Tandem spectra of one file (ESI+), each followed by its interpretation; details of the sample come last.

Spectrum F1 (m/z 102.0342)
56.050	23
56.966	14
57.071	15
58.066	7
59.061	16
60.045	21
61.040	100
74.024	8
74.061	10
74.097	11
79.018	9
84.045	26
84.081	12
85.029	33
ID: Formula: undetermined. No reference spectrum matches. Eluted at 3.4 min.

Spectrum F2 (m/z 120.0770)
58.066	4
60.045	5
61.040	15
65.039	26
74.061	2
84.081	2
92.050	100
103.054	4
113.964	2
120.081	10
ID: Ion formula probably C3H10N3O2+. This ion alone may not settle the call. Eluted at 3.4 min.

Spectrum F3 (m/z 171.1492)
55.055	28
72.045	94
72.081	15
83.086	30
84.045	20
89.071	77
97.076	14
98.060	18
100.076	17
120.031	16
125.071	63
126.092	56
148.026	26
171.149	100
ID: Likely formula C9H18N2O ([M+H]+, ion C9H19N2O+). Eluted at 3.5 min.
Fragment ions: 171.149 precursor; 126.092 C7H12NO+ (loss of C2H7N); 100.076 C5H10NO+ (loss of C4H9N); 98.060 C5H8NO+ (loss of C4H11N); 97.076 C5H9N2+ (loss of C4H10O); 89.071 C3H9N2O+ (loss of C6H10); 84.045 C4H6NO+ (loss of C5H13N); 83.086 C6H11+ (loss of C3H8N2O); 72.081 C4H10N+ (loss of C5H9NO); 72.045 C3H6NO+ (loss of C6H13N); 55.055 C4H7+

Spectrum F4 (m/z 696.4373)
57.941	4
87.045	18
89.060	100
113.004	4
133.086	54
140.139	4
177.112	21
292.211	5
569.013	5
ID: [M+NH4]+ of C30H62O16, probably HO-PEG15-OH, OCCOCCOCCOCCOCCOCCOCCOCCOCCOCCOCCOCCOCCOCCOCCO. Likely class: Organooxygen compounds. Eluted at 3.5 min.
Fragment ions: 292.211 C14H30NO5+; 177.112 C8H17O4+ from *CCOCCOCCOCCO; 133.086 C6H13O3+ from *CCOCCOCCO; 89.060 C4H9O2+ from *CCOCCO; 87.045 C4H7O2+
Possible structures for C30H62O16 [M+NH4]+ (probability): HO-PEG15-OH, OCCOCCOCCOCCOCCOCCOCCOCCOCCOCCOCCOCCOCCOCCOCCO (0.88); none of these (0.12)

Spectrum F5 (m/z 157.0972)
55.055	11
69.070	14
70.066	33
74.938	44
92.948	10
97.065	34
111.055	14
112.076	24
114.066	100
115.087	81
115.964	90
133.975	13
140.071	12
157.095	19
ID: Likely formula C7H12N2O2 ([M+H]+, ion C7H13N2O2+). Eluted at 3.5 min.

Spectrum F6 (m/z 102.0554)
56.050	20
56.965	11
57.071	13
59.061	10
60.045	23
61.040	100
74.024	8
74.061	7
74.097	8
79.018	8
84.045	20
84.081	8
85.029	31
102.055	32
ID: The ion is C4H8NO2+. Eluted at 3.5 min.

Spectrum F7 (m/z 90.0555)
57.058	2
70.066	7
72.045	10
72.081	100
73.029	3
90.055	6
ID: The ion is C3H8NO2+. Some main peaks are unassigned, so the spectrum may be mixed. Eluted at 3.5 min.

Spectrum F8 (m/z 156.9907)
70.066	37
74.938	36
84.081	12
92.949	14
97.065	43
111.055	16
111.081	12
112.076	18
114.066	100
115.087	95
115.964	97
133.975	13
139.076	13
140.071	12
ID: Formula: undetermined. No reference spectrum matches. Eluted at 3.6 min.

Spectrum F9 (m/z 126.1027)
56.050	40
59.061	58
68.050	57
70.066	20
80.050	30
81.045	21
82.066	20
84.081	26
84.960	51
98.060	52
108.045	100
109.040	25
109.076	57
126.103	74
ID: Likely formula C6H11N3 ([M+H]+, ion C6H12N3+). Eluted at 3.6 min.
Fragment ions: 126.103 precursor; 109.076 C6H9N2+ (loss of NH3); 84.081 C5H10N+ (loss of CH2N2); 82.066 C5H8N+ (loss of CH4N2); 81.045 C4H5N2+ (loss of C2H7N); 80.050 C5H6N+ (loss of CH6N2); 70.066 C4H8N+ (loss of C2H4N2); 68.050 C4H6N+ (loss of C2H6N2); 59.061 C2H7N2+ (loss of C4H5N); 56.050 C3H6N+ (loss of C3H6N2)

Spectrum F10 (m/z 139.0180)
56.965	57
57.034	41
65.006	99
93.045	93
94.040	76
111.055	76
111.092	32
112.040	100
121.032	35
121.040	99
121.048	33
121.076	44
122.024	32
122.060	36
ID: By mass alone: 57.034 C3H5O+. Formula: undetermined. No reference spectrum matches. Eluted at 3.8 min.

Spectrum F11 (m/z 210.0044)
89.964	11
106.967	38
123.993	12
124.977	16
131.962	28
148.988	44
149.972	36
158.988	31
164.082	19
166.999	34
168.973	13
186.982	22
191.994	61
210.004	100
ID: Likely inorganic or metal-containing ion. Eluted at 3.8 min.

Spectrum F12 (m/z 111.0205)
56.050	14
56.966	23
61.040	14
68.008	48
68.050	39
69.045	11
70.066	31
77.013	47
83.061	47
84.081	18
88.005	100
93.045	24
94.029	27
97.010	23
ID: Formula: undetermined. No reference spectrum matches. Eluted at 3.8 min.

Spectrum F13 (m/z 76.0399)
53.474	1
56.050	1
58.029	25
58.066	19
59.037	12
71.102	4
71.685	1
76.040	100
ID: Likely formula C2H5NO2 ([M+H]+, ion C2H6NO2+). Eluted at 3.9 min.
Fragment ions: 76.040 precursor; 58.029 C2H4NO+ (loss of H2O)
Possible structures for C2H5NO2 [M+H]+ (probability): aci-nitroethane, CC=[N+]([O-])O (0.22); Acetohydroxamic acid, CC(=O)NO (0.11); N-hydroxy-N-methylformamide, CN(O)C=O (0.04); N-methoxymethanimine oxide, C=[N+]([O-])OC (0.03); none of these (0.60)

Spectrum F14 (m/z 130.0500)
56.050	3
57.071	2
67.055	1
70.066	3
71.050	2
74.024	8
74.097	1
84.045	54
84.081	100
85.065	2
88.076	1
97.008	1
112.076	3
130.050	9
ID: The ion is C5H8NO3+. Some main peaks are unassigned, so the spectrum may be mixed. Eluted at 3.9 min.

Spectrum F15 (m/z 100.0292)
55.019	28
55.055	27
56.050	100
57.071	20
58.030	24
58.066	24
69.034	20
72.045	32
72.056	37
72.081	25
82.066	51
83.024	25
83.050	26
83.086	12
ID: By mass alone: 83.024 C3H3N2O+, 58.030 C2H4NO+, 55.019 C3H3O+. Formula: undetermined. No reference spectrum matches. Eluted at 3.9 min.

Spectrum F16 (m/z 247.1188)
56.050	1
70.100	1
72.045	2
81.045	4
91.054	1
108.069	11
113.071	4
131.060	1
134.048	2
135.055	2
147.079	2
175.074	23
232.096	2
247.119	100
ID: [M+H]+ of C12H14N4O2; best candidate, uncertain: 4-N-(2,6-dimethoxypyrimidin-4-yl)benzene-1,4-diamine, COc1cc(Nc2ccc(N)cc2)nc(OC)n1. Eluted at 3.9 min.
Fragment ions: 247.119 precursor; 175.074 C9H9N3O+•; 135.055 C7H7N2O+; 134.048 C7H6N2O+•; 131.060 C8H7N2+; 113.071 C5H9N2O+; 108.069 C6H8N2+•; 81.045 C4H5N2+; 72.045 C3H6NO+
Possible structures for C12H14N4O2 [M+H]+ (probability): 4-N-(2,6-dimethoxypyrimidin-4-yl)benzene-1,4-diamine, COc1cc(Nc2ccc(N)cc2)nc(OC)n1 (0.52); none of these (0.48)

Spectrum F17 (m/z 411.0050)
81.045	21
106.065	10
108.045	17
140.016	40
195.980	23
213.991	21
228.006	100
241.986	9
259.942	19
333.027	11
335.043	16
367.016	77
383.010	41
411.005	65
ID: Mass differences fit CO to 383.010, CO2 to 367.016. By mass alone: 108.045 C6H6NO+, 106.065 C7H8N+, 81.045 C4H5N2+. Candidate ion formulas, none certain: C16H12ClN2O7S+ (90% of fragment height). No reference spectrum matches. Eluted at 3.9 min.

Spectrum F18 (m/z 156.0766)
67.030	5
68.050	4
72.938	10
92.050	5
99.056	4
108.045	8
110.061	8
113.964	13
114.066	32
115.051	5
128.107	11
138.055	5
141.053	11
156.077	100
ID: Likely formula C6H9N3O2 ([M+H]+, ion C6H10N3O2+). Eluted at 3.9 min.
Fragment ions: 156.077 precursor; 141.053 C5H7N3O2+•; 115.051 C4H7N2O2+ (loss of C2H3N); 114.066 C4H8N3O+ (loss of C2H2O); 99.056 C4H7N2O+ (loss of C2H3NO); 68.050 C4H6N+ (loss of C2H4N2O2); 67.030 C3H3N2+ (loss of C3H7NO2)

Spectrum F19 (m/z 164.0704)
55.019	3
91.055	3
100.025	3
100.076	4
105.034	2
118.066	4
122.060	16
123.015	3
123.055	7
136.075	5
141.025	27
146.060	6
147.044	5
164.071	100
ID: Likely formula C9H9NO2 ([M+H]+, ion C9H10NO2+). Eluted at 3.9 min.

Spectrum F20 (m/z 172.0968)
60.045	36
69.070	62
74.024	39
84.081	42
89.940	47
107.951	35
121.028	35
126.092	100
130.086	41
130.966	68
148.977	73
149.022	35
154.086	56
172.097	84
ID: Likely formula C8H13NO3 ([M+H]+, ion C8H14NO3+). Eluted at 4.0 min.
Fragment ions: 172.097 precursor; 154.086 C8H12NO2+ (loss of H2O); 130.086 C6H12NO2+ (loss of C2H2O); 126.092 C7H12NO+ (loss of CH2O2); 84.081 C5H10N+ (loss of C3H4O3); 74.024 C2H4NO2+ (loss of C6H10O); 69.070 C5H9+; 60.045 C2H6NO+

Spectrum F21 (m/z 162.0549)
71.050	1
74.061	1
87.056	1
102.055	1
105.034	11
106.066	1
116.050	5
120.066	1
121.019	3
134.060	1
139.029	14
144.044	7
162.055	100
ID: Likely formula C9H7NO2 ([M+H]+, ion C9H8NO2+). Eluted at 4.0 min.
Fragment ions: 162.055 precursor; 144.044 C9H6NO+ (loss of H2O); 134.060 C8H8NO+ (loss of CO); 116.050 C8H6N+ (loss of CH2O2); 106.066 C7H8N+ (loss of C2O2); 105.034 C7H5O+ (loss of C2H3NO)

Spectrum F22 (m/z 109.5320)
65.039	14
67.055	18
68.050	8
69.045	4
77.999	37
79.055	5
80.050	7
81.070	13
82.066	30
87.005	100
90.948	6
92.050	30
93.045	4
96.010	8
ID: Formula: undetermined. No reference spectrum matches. Eluted at 4.0 min.

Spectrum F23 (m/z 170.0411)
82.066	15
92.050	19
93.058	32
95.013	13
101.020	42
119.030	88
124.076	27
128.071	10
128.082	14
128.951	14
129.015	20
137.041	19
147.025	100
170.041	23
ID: By mass alone: 95.013 C5H3O2+. Formula: undetermined. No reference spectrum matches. Eluted at 4.0 min.

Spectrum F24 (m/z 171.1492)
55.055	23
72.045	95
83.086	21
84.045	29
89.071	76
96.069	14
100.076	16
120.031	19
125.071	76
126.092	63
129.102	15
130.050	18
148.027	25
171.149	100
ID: Likely formula C9H18N2O ([M+H]+, ion C9H19N2O+). Eluted at 4.0 min.
Fragment ions: 171.149 precursor; 129.102 C6H13N2O+ (loss of C3H6); 126.092 C7H12NO+ (loss of C2H7N); 100.076 C5H10NO+ (loss of C4H9N); 89.071 C3H9N2O+ (loss of C6H10); 84.045 C4H6NO+ (loss of C5H13N); 83.086 C6H11+ (loss of C3H8N2O); 72.045 C3H6NO+ (loss of C6H13N); 55.055 C4H7+

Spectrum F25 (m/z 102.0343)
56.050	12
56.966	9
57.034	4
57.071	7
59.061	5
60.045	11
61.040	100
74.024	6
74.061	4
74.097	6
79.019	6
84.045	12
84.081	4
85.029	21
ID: Formula: undetermined. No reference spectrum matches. Eluted at 4.0 min.

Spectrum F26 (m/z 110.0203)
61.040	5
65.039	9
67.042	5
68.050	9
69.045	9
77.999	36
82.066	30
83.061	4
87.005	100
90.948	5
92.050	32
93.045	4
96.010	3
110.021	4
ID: By mass alone: 65.039 C5H5+. Formula: undetermined. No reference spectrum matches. Eluted at 4.0 min.

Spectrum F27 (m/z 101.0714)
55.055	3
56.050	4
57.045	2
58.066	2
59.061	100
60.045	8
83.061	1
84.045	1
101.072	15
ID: Likely formula C4H8N2O ([M+H]+, ion C4H9N2O+). Likely class: Carboxylic acids and derivatives. Eluted at 4.0 min.
Fragment ions: 101.072 precursor; 60.045 C2H6NO+ (loss of C2H3N); 59.061 C2H7N2+ (loss of C2H2O); 56.050 C3H6N+ (loss of CH3NO)
Possible structures for C4H8N2O [M+H]+ (probability): N-(1-aminoethylidene)acetamide, CC(=O)N=C(C)N (0.10); N-(methyliminomethyl)acetamide, CN=CNC(C)=O (0.05); none of these (0.85)

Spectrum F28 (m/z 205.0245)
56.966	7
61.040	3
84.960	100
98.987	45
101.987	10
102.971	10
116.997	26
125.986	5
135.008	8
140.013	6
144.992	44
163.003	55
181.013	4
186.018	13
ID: Likely calcium adduct ion: CaC3H9N4O4+. Eluted at 4.0 min.

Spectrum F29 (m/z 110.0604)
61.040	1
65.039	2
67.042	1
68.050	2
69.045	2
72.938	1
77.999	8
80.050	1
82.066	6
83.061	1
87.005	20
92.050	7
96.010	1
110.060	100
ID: Ion formula probably C6H8NO+. Eluted at 4.0 min.

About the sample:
Acquired on: Q Exactive Plus
Run type: standard
Material: carnitine standard
Method: positive mode, Q Exactive Plus
Project: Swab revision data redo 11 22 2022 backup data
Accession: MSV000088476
